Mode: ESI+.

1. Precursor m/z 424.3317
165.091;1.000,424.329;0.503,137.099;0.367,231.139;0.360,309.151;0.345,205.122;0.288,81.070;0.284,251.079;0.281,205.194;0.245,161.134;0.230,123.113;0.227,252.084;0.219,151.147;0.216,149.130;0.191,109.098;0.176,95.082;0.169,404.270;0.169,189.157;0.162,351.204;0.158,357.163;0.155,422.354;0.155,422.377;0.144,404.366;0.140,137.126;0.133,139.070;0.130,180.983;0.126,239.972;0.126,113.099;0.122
Small ions: 151.147 C11H19+, 81.070 C6H9+. No confident formula. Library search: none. Elutes at 12.0 min.

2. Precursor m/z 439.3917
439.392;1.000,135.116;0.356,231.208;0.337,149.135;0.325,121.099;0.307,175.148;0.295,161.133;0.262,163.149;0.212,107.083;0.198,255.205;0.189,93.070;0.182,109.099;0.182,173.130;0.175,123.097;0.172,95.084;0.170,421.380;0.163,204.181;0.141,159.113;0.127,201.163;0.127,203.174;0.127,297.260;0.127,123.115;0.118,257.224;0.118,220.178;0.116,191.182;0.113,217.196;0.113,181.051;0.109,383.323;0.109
Ion formula C31H51O+; adduct and structure open. Elutes at 12.0 min.

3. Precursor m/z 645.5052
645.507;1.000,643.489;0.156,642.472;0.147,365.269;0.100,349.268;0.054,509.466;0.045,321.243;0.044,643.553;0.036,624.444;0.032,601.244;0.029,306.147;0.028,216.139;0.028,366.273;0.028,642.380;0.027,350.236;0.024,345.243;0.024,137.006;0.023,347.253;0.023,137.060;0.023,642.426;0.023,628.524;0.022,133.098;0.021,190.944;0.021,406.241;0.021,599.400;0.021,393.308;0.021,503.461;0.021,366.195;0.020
Tentative composition C38H70NaO6+. This scan alone may not settle the call. Elutes at 12.0 min.

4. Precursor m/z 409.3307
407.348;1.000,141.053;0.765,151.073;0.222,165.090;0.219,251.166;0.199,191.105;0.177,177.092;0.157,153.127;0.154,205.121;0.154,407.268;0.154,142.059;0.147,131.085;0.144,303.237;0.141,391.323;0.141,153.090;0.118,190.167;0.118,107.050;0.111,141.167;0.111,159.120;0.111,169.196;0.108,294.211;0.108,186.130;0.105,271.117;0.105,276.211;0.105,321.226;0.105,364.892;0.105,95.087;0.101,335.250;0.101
Small ions: 153.127 C10H17O+, 142.059 C5H8N3O2+, 131.085 C10H11+, 107.050 C7H7O+. No confident formula. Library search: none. Elutes at 12.1 min.

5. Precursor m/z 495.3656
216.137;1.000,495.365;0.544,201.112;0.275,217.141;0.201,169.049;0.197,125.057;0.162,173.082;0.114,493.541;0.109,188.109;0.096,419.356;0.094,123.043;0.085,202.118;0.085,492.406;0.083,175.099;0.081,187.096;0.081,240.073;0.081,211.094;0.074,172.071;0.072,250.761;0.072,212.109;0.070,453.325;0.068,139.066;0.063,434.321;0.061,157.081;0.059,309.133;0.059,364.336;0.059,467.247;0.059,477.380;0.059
Tentative composition C29H51O6+. This scan alone may not settle the call. Elutes at 12.1 min.

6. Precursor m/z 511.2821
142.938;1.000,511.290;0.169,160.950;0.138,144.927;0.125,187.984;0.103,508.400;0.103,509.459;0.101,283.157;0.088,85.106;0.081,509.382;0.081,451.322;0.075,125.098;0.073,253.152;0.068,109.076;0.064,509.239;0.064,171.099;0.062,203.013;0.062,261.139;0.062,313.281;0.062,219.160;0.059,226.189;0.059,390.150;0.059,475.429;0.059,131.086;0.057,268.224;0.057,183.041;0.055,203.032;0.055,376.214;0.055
Small ions: 131.086 C10H11+, 109.076 C6H9N2+. No confident formula. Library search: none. Elutes at 12.2 min.

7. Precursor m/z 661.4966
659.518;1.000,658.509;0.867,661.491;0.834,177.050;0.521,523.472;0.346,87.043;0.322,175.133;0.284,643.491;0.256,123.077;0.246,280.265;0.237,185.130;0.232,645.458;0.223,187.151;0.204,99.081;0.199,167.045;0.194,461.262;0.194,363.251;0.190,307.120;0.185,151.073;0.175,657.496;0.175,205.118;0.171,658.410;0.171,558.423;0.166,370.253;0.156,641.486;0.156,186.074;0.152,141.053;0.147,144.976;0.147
Small ions: 99.081 C6H11O+, 87.043 C4H7O2+. No confident formula. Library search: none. Elutes at 12.4 min.

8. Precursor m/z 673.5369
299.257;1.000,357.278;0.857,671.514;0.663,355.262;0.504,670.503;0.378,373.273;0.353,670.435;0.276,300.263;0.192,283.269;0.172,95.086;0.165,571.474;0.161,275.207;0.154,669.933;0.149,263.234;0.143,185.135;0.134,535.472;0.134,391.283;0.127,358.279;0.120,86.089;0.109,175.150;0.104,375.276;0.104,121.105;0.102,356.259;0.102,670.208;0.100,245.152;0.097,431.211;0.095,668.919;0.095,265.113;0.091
Tentative composition C42H73O6+. Confidence 0.67. Elutes at 12.4 min.
Peak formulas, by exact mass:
  535.472 C34H63O4+
  391.283 C24H39O4+
  373.273 C24H37O3+
  357.278 C24H37O2+
  355.262 C24H35O2+
  299.257 C18H35O3+
  263.234 C18H31O+
  245.152 C16H21O2+
  95.086 C7H11+

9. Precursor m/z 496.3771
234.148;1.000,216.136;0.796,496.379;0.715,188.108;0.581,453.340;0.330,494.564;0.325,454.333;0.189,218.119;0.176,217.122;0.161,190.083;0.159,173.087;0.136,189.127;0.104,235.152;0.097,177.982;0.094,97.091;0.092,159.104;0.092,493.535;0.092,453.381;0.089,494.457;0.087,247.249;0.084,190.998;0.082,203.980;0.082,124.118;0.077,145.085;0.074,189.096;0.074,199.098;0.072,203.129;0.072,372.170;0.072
Likely formula C32H49NO3 ([M+H]+, ion C32H50NO3+). This scan alone may not settle the call. Confidence 0.74. Elutes at 12.4 min.
Peak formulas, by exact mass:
  496.379 precursor
  234.148 C14H20NO2+
  217.122 C14H17O2+
  216.136 C14H18NO+
  189.127 C13H17O+
  145.085 C7H13O3+

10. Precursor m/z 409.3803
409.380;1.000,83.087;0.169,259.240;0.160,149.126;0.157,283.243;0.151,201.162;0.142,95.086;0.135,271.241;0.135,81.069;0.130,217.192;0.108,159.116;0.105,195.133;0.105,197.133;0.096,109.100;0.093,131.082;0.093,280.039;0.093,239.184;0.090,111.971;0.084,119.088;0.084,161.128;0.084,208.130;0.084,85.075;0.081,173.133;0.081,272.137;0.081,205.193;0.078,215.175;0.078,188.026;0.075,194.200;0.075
Tentative composition C30H49+. This scan alone may not settle the call. Elutes at 12.4 min.

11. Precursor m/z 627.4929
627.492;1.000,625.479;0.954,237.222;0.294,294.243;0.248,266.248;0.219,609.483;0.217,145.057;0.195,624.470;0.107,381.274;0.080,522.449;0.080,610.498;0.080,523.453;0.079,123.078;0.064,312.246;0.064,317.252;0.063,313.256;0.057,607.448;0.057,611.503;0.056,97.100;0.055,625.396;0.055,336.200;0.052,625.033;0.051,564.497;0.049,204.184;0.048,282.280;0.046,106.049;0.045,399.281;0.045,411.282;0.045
Neutral losses: H2O to 609.483. Small ions: 97.100 C7H13+. No confident formula. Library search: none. Elutes at 12.5 min.

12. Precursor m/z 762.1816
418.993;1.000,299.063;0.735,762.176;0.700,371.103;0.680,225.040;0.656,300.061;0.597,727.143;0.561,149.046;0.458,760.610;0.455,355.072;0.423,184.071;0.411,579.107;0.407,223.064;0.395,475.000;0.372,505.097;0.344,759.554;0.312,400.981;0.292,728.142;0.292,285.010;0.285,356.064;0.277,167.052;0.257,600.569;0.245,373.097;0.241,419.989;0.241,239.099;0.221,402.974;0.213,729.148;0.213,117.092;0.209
Neutral losses: H2O + NH3 to 727.143. No confident formula. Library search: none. Elutes at 12.5 min.

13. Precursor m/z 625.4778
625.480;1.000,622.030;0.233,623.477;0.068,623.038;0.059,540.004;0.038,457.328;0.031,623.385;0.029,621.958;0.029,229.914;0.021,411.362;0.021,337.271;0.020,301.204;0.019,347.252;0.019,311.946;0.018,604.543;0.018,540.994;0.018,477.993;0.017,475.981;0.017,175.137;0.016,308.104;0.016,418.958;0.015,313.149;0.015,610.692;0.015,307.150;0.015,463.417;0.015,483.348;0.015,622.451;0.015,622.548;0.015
Tentative composition C38H66NaO5+. Another ion of the same compound would help confirm this. Elutes at 12.7 min.

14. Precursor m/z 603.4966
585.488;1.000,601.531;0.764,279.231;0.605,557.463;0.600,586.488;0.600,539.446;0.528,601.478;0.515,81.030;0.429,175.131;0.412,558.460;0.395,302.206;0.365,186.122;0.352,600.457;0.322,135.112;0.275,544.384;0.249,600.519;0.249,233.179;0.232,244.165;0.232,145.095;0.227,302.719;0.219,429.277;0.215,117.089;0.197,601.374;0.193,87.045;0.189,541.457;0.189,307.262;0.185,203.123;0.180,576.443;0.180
Tentative composition C38H67O5+. Elutes at 12.8 min.

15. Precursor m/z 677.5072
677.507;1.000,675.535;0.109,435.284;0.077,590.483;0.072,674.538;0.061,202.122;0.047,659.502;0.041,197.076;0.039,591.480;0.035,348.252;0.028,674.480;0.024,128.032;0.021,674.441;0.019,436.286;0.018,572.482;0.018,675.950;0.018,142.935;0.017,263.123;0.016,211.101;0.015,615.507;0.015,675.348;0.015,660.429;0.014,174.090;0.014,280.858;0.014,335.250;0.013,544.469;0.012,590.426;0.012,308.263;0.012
Ion formula C37H70N2NaO7+; adduct and structure open. Another ion of the same compound would help confirm this. Elutes at 12.9 min.

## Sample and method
Organism: Mus musculus
Mass spectrometer: Bruker impact HD (Q-TOF)
Study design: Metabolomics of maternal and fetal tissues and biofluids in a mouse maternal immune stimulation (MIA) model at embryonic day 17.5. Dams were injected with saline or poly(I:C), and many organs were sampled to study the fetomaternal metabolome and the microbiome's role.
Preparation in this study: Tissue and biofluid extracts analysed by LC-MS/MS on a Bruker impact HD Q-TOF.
Material: feces
Time: embryonic day 17.5
Treatment: poly(I:C) (maternal immune stimulation)
Data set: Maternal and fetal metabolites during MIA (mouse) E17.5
